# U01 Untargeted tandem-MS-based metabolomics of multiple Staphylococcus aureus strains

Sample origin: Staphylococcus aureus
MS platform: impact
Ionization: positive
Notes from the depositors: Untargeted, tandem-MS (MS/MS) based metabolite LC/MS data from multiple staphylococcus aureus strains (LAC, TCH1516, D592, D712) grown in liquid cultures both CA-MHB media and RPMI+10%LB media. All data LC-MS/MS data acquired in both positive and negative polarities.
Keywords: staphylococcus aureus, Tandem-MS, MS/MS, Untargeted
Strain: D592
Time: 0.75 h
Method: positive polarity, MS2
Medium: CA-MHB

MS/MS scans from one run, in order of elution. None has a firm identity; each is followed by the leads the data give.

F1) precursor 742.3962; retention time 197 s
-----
(197.128,10%) C10H17N2O2+
(284.124,49%)
(355.199,9%) C21H27N2O3+
(369.215,16%) C22H29N2O3+
(383.194,43%)
(384.197,9%)
(397.209,40%)
(398.213,8%)
(468.282,24%)
(496.277,49%)
(497.279,14%)
(595.345,15%)
(643.330,22%) C28H47N6O11+ (C5H9NO lost)
(742.392,100%) C33H56N7O12+ precursor
-----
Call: [M+H]+ of C33H55N7O12; a weak lead is CCC(C)C(NC(=O)C(CCC(=O)O)NC(=O)CNC(=O)C1CCCN1C(=O)C(N)C(C)C)C(=O)NC(C(=O)NC(CCC(=O)O)C(=O)O)C(C)C or something close to it. (p = 0.62).
Possible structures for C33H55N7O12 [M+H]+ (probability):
CCC(C)C(NC(=O)C(CCC(=O)O)NC(=O)CNC(=O)C1CCCN1C(=O)C(N)C(C)C)C(=O)NC(C(=O)NC(CCC(=O)O)C(=O)O)C(C)C (0.62)
CC(C)CC(NC(=O)C(CCC(=O)O)NC(=O)CNC(=O)C1CCCN1C(=O)C(N)C(C)C)C(=O)NC(C(=O)NC(CCC(=O)O)C(=O)O)C(C)C (in silico) (0.03)
something else (0.35)

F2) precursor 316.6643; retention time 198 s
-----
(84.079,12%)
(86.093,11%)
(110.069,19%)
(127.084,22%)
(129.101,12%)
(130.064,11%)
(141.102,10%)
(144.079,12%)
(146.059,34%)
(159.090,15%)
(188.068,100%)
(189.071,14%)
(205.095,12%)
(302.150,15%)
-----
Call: Low-mass fragments fit 84.079 C5H10N+. No confident formula. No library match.

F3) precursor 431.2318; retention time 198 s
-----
(102.054,19%) C4H8NO2+
(110.070,31%) C5H8N3+
(127.082,57%)
(129.099,38%)
(143.115,20%)
(157.131,27%) C8H17N2O+
(173.124,37%)
(183.115,21%) C14H15+
(183.146,24%)
(199.105,19%) C9H15N2O3+
(201.121,57%) C9H17N2O3+
(229.152,97%) C11H21N2O3+
(247.108,100%) C10H19N2O3S+
(263.138,56%) C14H19N2O3+
-----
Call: Likely formula C19H34N4O5S ([M+H]+, ion C19H35N4O5S+). This scan alone may not settle the call. (p = 0.87).
Possible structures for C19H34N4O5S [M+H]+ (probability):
CCC(C)C(NC(=O)C(C)N)C(=O)N1CCCC1C(=O)NC(CCSC)C(=O)O (0.15)
CSCCC(NC(=O)C1CCCN1C(=O)C(CC(C)C)NC(=O)C(C)N)C(=O)O (0.06)
something else (0.79)

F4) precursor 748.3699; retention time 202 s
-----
(147.111,8%) C6H15N2O2+
(217.132,23%) C13H17N2O+
(226.153,11%) C11H20N3O2+
(233.094,11%)
(244.164,100%) C11H22N3O3+
(245.127,13%) C14H17N2O2+
(245.168,13%)
(261.088,24%)
(358.142,11%)
(391.232,8%)
(488.285,41%)
(489.288,11%)
(730.357,9%) C35H52N7O8S+ (H2O lost)
(748.367,93%) C35H54N7O9S+ precursor
-----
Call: Likely CSCCC(NC(=O)C(N)CCC(=O)O)C(=O)N1CCCC1C(=O)NC(Cc1ccccc1)C(=O)N1CCCC1C(=O)NC(CCCCN)C(=O)O or a close isomer (C35H53N7O9S, [M+H]+). (p = 0.76).
Possible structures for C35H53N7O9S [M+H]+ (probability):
CSCCC(NC(=O)C(N)CCC(=O)O)C(=O)N1CCCC1C(=O)NC(Cc1ccccc1)C(=O)N1CCCC1C(=O)NC(CCCCN)C(=O)O (0.76)
something else (0.24)

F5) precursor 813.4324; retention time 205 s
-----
(183.148,23%) C10H19N2O+
(211.143,33%) C11H19N2O2+
(217.117,50%)
(294.181,20%) C15H24N3O3+
(312.192,94%)
(313.194,13%)
(318.166,46%)
(383.192,13%)
(498.257,11%)
(528.303,100%)
(529.307,26%)
(597.324,58%)
(598.327,18%)
(813.436,29%) C36H61N8O13+ precursor
-----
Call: Likely formula C36H60N8O13 ([M+H]+, ion C36H61N8O13+). (p = 0.81)

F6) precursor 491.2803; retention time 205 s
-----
(102.054,3%)
(120.080,2%)
(166.087,6%) C9H12NO2+
(181.097,5%) C9H13N2O2+
(185.165,4%)
(201.123,17%) C9H17N2O3+
(202.126,2%)
(209.093,4%)
(217.133,2%)
(229.118,5%) C10H17N2O4+
(263.139,100%)
(264.143,16%)
(279.134,27%) C14H19N2O4+
(280.138,4%)
-----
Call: Tentative composition C25H39N4O6+. (p = 0.61)

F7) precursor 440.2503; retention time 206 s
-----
(102.050,9%)
(110.071,11%) C5H8N3+
(120.075,11%) C3H10N3O2+
(129.101,11%) C6H13N2O+
(147.075,53%) C5H11N2O3+
(155.080,10%) C7H11N2O2+
(169.132,23%) C9H17N2O+
(186.117,17%)
(195.079,10%) C14H11O+
(197.129,14%) C10H17N2O2+
(226.118,11%) C10H16N3O3+
(227.099,37%) C5H15N4O6+
(244.126,100%) C10H18N3O4+
(245.133,17%)
-----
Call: Likely formula C20H33N5O6 ([M+H]+, ion C20H34N5O6+). This scan alone may not settle the call. (p = 0.90).
Possible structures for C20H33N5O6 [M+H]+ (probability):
CC(C)C(NC(=O)C1CCCN1)C(=O)N1CCCC1C(=O)NC(CCC(N)=O)C(=O)O (in silico) (0.13)
something else (0.87)

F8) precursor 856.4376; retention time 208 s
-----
(186.123,8%) C8H16N3O2+
(284.123,52%)
(285.127,7%)
(369.212,18%)
(397.207,51%)
(398.210,9%)
(468.281,7%)
(496.276,25%)
(610.317,12%)
(643.328,100%)
(644.331,30%)
(645.334,6%)
(709.386,9%)
(856.438,27%) C37H62N9O14+ precursor
-----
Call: Likely formula C37H61N9O14 ([M+H]+, ion C37H62N9O14+). Likely class: Carboxylic acids and derivatives. (p = 0.85).
Possible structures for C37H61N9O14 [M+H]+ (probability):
CCC(C)C(NC(=O)C(CCC(=O)O)NC(=O)CNC(=O)C1CCCN1C(=O)C(NC(=O)C(N)CC(N)=O)C(C)C)C(=O)NC(C(=O)NC(CCC(=O)O)C(=O)O)C(C)C (in silico) (0.07)
CC(C)CC(NC(=O)C(CCC(=O)O)NC(=O)CNC(=O)C1CCCN1C(=O)C(NC(=O)C(N)CC(N)=O)C(C)C)C(=O)NC(C(=O)NC(CCC(=O)O)C(=O)O)C(C)C (in silico) (0.04)
something else (0.89)
